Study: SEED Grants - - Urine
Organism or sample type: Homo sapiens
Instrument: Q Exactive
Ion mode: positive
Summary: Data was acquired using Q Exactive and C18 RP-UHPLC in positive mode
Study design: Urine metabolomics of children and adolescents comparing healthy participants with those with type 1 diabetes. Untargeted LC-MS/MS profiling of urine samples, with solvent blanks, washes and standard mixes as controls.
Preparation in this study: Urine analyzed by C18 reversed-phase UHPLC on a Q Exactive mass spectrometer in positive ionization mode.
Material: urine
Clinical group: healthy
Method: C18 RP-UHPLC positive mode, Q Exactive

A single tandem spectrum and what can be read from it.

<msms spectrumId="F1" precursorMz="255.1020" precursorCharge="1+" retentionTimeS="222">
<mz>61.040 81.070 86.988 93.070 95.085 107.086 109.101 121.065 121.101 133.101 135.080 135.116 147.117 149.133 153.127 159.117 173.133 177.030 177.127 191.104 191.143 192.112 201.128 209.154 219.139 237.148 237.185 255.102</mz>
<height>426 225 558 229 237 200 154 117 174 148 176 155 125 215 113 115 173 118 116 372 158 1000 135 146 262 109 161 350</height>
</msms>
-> Small ions: 135.080 C9H11O+, 133.101 C10H13+, 107.086 C8H11+, 93.070 C7H9+, 81.070 C6H9+. No formula scored well. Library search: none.
